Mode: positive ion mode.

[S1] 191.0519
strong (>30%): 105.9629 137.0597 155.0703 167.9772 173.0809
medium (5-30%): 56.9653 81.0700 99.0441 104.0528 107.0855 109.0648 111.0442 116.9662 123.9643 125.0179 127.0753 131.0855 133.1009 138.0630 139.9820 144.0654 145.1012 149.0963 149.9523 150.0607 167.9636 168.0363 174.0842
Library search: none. Formula: undetermined. Small ions: 131.0855 C10H11+. tR 1.2 min.

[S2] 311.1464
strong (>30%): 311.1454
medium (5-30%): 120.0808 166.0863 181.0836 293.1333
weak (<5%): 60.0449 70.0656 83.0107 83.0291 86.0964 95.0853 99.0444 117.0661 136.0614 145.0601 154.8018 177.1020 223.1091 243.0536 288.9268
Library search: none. Ranked ion formulas (unconfirmed): C12H19N6O4+ (score 0.81, explains 78%). The first would be C12H18N6O4 as [M+H]+. Under C12H19N6O4+: assigned ions: 181.0836 C6H9N6O+, 177.1020 C10H13N2O+, 166.0863 C9H12NO2+, 145.0601 C5H9N2O3+, 120.0808 C8H10N+, 117.0661 C4H9N2O2+, 99.0444 C5H7O2+, 95.0853 C7H11+, 86.0964 C5H12N+, 70.0656 C4H8N+, 60.0449 C2H6NO+. tR 1.2 min.

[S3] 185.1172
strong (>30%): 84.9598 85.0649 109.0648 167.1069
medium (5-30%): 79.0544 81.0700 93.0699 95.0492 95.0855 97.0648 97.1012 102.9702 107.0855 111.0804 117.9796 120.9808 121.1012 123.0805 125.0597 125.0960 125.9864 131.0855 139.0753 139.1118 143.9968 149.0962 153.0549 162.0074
Ion C10H17O3+, likely [M+H]+ of C10H16O3; structure open. Confidence 0.85. tR 1.2 min.
Peak assignments: 167.1069: C10H15O2+ loss of H2O | 139.1118: C9H15O+ loss of CH2O2 | 139.0753: C8H11O2+ loss of C2H6O | 131.0855: C10H11+ loss of 3 H2O | 125.0597: C7H9O2+ loss of C3H8O | 111.0804: C7H11O+ loss of C3H6O2 | 109.0648: C7H9O+ loss of C3H8O2 | 107.0855: C8H11+ loss of C2H6O3 | 97.1012: C7H13+ loss of C3H4O3 | 97.0648: C6H9O+ loss of C4H8O2 | 95.0855: C7H11+ loss of C3H6O3 | 95.0492: C6H7O+ loss of C4H10O2 | 93.0699: C7H9+ loss of C3H8O3 | 85.0649: C5H9O+ | 81.0700: C6H9+ | 79.0544: C6H7+

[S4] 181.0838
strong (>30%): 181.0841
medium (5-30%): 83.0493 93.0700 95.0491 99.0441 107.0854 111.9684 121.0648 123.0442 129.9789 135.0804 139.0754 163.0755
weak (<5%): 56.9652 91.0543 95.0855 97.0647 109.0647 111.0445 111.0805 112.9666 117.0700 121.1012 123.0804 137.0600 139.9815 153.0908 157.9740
Ion formula probably C8H14NaO3+. The call may need more than this one scan. Confidence 0.72. tR 1.2 min.
Peak assignments: 181.0841: precursor | 139.0754: C8H11O2+ loss of H3NaO | 121.0648: C8H9O+ loss of H5NaO2 | 111.0805: C7H11O+ loss of CH3NaO2 | 111.0445: C6H7O2+ loss of C2H7NaO | 109.0647: C7H9O+ loss of CH5NaO2 | 107.0854: C8H11+ loss of H3NaO3 | 99.0441: C5H7O2+ loss of C3H7NaO | 97.0647: C6H9O+ loss of C2H5NaO2 | 95.0855: C7H11+ loss of CH3NaO3 | 95.0491: C6H7O+ loss of C2H7NaO2 | 93.0700: C7H9+ loss of CH5NaO3 | 91.0543: C7H7+ loss of CH7NaO3 | 83.0493: C5H7O+ loss of C3H7NaO2

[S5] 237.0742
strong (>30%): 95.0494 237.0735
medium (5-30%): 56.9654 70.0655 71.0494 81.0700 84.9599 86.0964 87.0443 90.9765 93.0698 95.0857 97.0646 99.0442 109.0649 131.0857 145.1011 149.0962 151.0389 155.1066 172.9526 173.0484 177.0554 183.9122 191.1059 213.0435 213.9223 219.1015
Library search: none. Formula: undetermined. Small ions: 131.0857 C10H11+, 109.0649 C7H9O+, 99.0442 C5H7O2+, 95.0857 C7H11+, 95.0494 C6H7O+, 93.0698 C7H9+, 87.0443 C4H7O2+, 86.0964 C5H12N+, 81.0700 C6H9+, 71.0494 C4H7O+, 70.0655 C4H8N+. tR 1.3 min.

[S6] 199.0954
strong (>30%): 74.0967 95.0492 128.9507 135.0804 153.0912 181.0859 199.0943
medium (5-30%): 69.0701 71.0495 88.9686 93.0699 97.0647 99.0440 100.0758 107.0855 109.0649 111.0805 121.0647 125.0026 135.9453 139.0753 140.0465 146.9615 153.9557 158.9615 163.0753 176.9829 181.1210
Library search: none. Formula: undetermined. Losses from the precursor: H2O to 181.0859, 2 H2O to 163.0753, CH2O2 to 153.0912, C2H4O2 to 139.0753. Small ions: 107.0855 C8H11+, 93.0699 C7H9+, 71.0495 C4H7O+, 69.0701 C5H9+. tR 1.3 min.

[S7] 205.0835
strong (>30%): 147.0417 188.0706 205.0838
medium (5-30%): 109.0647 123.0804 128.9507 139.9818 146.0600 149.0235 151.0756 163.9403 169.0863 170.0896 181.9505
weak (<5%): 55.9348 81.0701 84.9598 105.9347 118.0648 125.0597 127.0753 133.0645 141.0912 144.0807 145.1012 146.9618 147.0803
Ion formula probably C10H14NaO3+. Confidence 0.77. tR 1.3 min.
Peak assignments: 205.0838: precursor | 169.0863: C9H13O3+ loss of CHNa | 151.0756: C9H11O2+ loss of CH3NaO | 147.0417: C7H8NaO2+ loss of C3H6O | 109.0647: C7H9O+ loss of C3H5NaO2

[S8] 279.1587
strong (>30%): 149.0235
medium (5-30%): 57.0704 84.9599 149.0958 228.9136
[M+H]+ of C16H22O4; probably Diisobutyl phthalate, CC(C)COC(=O)c1ccccc1C(=O)OCC(C)C or a near isomer. Confidence 0.76. tR 1.3 min.
Structure candidates for C16H22O4 [M+H]+, most likely first: 0.30 Dibutyl phthalate, CCCCOC(=O)c1ccccc1C(=O)OCCCC | 0.10 Diisobutyl phthalate, CC(C)COC(=O)c1ccccc1C(=O)OCC(C)C | 0.60 something else
Peak assignments: 149.0235: C8H5O3+ | 57.0704: C4H9+

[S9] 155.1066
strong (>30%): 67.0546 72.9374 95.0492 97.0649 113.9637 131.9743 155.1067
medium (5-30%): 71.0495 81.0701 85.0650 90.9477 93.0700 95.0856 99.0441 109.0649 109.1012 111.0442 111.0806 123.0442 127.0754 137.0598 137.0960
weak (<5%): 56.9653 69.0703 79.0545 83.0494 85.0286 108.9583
Ion C9H15O2+, likely [M+H]+ of C9H14O2; structure open. Confidence 0.90. tR 1.3 min.
Peak assignments: 155.1067: precursor | 137.0960: C9H13O+ loss of H2O | 127.0754: C7H11O2+ loss of C2H4 | 111.0806: C7H11O+ loss of C2H4O | 111.0442: C6H7O2+ loss of C3H8 | 109.1012: C8H13+ loss of CH2O2 | 109.0649: C7H9O+ loss of C2H6O | 99.0441: C5H7O2+ loss of C4H8 | 97.0649: C6H9O+ loss of C3H6O | 95.0856: C7H11+ loss of C2H4O2 | 95.0492: C6H7O+ loss of C3H8O | 93.0700: C7H9+ loss of C2H6O2 | 85.0650: C5H9O+ loss of C4H6O | 85.0286: C4H5O2+ loss of C5H10 | 83.0494: C5H7O+ loss of C4H8O | 81.0701: C6H9+ loss of C3H6O2 | 79.0545: C6H7+ loss of C3H8O2 | 71.0495: C4H7O+ loss of C5H8O | 69.0703: C5H9+ loss of C4H6O2 | 67.0546: C5H7+ loss of C4H8O2

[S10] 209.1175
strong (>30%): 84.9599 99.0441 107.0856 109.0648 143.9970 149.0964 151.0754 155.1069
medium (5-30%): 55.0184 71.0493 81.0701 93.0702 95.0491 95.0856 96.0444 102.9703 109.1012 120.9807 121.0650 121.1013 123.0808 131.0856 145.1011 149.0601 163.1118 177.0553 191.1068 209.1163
The ion is C12H17O3+. Confidence 1.00. tR 1.3 min.
Peak assignments: 209.1163: precursor | 191.1068: C12H15O2+ loss of H2O | 163.1118: C11H15O+ loss of CH2O2 | 155.1069: C9H15O2+ loss of C3H2O | 151.0754: C9H11O2+ loss of C3H6O | 149.0601: C9H9O2+ loss of C3H8O | 145.1011: C11H13+ loss of CH2O2 + H2O | 131.0856: C10H11+ loss of C2H6O3 | 121.0650: C8H9O+ loss of C4H8O2 | 109.1012: C8H13+ | 109.0648: C7H9O+ | 107.0856: C8H11+ | 99.0441: C5H7O2+ | 95.0856: C7H11+ | 95.0491: C6H7O+ | 93.0702: C7H9+ | 81.0701: C6H9+ | 71.0493: C4H7O+ | 55.0184: C3H3O+

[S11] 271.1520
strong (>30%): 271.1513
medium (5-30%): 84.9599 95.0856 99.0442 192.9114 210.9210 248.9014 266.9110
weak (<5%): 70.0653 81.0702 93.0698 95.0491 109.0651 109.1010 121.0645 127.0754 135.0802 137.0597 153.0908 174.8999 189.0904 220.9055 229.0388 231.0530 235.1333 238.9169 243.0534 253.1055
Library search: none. Formula: undetermined. Small ions: 109.1010 C8H13+, 95.0856 C7H11+, 93.0698 C7H9+, 81.0702 C6H9+, 70.0653 C4H8N+. tR 1.3 min.

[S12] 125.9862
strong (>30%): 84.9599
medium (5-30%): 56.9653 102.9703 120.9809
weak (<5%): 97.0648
Likely calcium adduct ion: CaC3H4NO2+. Confidence 0.65. tR 1.4 min.

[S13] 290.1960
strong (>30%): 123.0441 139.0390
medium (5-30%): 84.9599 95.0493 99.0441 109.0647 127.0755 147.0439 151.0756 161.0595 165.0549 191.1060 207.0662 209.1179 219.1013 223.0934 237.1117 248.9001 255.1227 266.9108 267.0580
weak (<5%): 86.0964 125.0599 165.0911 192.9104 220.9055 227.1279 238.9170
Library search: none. Formula: undetermined. Small ions: 127.0755 C7H11O2+. tR 1.4 min.

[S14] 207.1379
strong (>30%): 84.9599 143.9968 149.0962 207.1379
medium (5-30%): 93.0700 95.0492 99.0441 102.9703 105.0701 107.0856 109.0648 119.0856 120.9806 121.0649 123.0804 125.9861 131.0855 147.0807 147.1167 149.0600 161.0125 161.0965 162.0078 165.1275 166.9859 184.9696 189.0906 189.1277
The ion is C13H19O2+. Much of the strong signal is not assigned to this ion. tR 1.4 min.

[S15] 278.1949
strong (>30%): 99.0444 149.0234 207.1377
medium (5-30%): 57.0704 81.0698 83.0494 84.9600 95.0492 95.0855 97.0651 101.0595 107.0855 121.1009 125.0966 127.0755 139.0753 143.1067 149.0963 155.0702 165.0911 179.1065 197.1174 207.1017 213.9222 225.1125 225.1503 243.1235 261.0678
Ion C13H28NO5+, likely [M+NH4]+ of C13H24O5; structure open. A better scan would help confirm this. Confidence 0.70. tR 1.4 min.
Peak assignments: 207.1377: C13H19O2+ loss of H9NO3 | 197.1174: C11H17O3+ loss of C2H11NO2 | 179.1065: C11H15O2+ loss of C2H13NO3 | 165.0911: C10H13O2+ | 143.1067: C8H15O2+ | 139.0753: C8H11O2+ | 127.0755: C7H11O2+ | 107.0855: C8H11+ | 101.0595: C5H9O2+ | 99.0444: C5H7O2+ | 97.0651: C6H9O+ | 95.0855: C7H11+ | 95.0492: C6H7O+ | 83.0494: C5H7O+ | 81.0698: C6H9+ | 57.0704: C4H9+

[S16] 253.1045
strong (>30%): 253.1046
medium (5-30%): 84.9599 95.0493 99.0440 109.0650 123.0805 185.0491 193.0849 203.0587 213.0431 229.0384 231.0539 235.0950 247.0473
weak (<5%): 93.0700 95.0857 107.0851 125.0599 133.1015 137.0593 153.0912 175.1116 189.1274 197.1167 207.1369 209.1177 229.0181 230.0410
Ion formula probably C11H18NaO5+. A better scan would help confirm this. tR 1.4 min.

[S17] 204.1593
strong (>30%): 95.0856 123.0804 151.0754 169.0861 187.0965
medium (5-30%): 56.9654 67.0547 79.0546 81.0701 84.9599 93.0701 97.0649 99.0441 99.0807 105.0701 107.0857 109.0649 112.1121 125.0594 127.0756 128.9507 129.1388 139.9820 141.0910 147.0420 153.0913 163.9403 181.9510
Ion C10H22NO3+, likely [M+NH4]+ of C10H18O3; structure open. Confidence 0.76. tR 1.4 min.
Peak assignments: 141.0910: C8H13O2+ loss of C2H9NO | 127.0756: C7H11O2+ loss of C3H11NO | 109.0649: C7H9O+ loss of C3H13NO2 | 107.0857: C8H11+ loss of C2H11NO3 | 105.0701: C8H9+ loss of C2H13NO3 | 99.0807: C6H11O+ | 99.0441: C5H7O2+ | 97.0649: C6H9O+ | 95.0856: C7H11+ | 93.0701: C7H9+ | 81.0701: C6H9+ | 79.0546: C6H7+ | 67.0547: C5H7+

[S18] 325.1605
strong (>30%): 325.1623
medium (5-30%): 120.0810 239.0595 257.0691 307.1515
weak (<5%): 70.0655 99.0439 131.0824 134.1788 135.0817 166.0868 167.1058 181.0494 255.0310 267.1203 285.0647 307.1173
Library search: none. Formula: undetermined. Losses from the precursor: H2O to 307.1515. Small ions: 120.0810 C8H10N+, 70.0655 C4H8N+. tR 1.5 min.

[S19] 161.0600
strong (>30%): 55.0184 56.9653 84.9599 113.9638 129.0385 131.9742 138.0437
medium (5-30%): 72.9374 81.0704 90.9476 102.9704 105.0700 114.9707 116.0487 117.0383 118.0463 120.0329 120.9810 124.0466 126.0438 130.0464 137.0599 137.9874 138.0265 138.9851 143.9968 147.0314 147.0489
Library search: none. Formula: undetermined. Small ions: 105.0700 C8H9+, 81.0704 C6H9+, 55.0184 C3H3O+. tR 1.5 min.

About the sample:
Species: Homo sapiens
Acquired on: Q Exactive
Preparation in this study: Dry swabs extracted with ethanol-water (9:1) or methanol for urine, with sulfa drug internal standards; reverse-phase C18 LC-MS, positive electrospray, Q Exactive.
Method: C18 positive ESI, Q Exactive
Extract: ethanol-water (9:1)
Material: vagina
Clinical group: healthy
Title: Amerindians UrbanizationGradient
